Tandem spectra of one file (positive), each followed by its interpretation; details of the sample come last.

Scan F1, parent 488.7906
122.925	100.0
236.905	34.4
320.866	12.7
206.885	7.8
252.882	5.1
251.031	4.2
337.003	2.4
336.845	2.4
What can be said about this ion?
Reads as inorganic or metal-containing ion. Retention time: 1.8 min.

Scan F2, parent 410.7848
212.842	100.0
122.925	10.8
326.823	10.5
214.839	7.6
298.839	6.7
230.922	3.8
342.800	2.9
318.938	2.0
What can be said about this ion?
Reads as inorganic or metal-containing ion. Retention time: 1.8 min.

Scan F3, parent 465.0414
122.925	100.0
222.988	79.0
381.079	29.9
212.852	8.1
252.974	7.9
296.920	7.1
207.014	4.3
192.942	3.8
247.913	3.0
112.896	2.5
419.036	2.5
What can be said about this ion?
Reads as inorganic or metal-containing ion. Retention time: 1.9 min.

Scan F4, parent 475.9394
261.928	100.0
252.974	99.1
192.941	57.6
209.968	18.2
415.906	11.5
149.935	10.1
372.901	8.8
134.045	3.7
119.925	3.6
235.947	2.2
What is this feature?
Reads as inorganic or metal-containing ion. Retention time: 1.9 min.

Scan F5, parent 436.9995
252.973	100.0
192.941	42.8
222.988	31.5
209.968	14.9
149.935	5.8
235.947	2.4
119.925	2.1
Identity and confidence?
Reads as inorganic or metal-containing ion. Retention time: 1.9 min.

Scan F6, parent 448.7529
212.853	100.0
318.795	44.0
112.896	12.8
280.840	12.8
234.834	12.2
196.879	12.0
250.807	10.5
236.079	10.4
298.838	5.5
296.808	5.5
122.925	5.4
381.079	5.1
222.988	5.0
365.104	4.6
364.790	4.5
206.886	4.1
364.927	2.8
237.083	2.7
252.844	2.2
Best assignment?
Reads as inorganic or metal-containing ion. Retention time: 1.8 min.

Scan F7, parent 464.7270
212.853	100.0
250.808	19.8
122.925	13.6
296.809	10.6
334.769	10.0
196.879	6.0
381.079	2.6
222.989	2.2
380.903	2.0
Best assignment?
Reads as inorganic or metal-containing ion. Retention time: 1.8 min.

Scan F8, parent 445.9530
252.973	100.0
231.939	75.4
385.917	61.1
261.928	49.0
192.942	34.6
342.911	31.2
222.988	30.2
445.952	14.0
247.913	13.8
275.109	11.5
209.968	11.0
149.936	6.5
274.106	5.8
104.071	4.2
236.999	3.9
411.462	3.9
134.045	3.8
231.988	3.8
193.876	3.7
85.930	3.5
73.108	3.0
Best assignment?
Reads as inorganic or metal-containing ion. Retention time: 1.9 min.

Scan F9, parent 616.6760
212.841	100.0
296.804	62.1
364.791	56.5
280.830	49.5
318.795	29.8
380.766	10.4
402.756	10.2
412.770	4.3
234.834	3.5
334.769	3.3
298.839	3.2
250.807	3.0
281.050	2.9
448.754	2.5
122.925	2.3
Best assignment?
Reads as inorganic or metal-containing ion. Retention time: 1.8 min.

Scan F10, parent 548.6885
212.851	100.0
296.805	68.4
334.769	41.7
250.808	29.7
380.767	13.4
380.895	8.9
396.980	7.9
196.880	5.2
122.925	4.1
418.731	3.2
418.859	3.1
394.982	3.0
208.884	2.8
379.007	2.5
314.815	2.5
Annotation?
Reads as inorganic or metal-containing ion. Retention time: 1.8 min.

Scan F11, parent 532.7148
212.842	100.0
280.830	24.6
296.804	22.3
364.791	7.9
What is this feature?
Reads as inorganic or metal-containing ion. Retention time: 1.8 min.

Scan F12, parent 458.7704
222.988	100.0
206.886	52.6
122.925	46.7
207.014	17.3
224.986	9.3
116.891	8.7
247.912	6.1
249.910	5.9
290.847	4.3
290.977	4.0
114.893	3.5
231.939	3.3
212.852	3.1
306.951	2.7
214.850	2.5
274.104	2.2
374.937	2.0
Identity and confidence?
Reads as inorganic or metal-containing ion. Retention time: 1.9 min.

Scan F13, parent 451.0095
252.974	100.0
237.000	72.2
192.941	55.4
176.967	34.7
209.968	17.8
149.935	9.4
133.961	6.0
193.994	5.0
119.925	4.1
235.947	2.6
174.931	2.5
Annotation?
Reads as inorganic or metal-containing ion. Retention time: 1.9 min.

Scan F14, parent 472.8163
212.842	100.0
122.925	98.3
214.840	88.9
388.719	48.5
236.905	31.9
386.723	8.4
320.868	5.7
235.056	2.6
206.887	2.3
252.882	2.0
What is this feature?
Reads as inorganic or metal-containing ion. Retention time: 1.8 min.

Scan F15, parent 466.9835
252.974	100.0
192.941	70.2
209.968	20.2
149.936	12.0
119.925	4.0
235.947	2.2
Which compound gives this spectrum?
Reads as inorganic or metal-containing ion. Retention time: 1.9 min.

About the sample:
Source given for the study: Viridiplantae
Acquired on: Orbitrap Fusion
Setting: botanical garden, adult live plants
Data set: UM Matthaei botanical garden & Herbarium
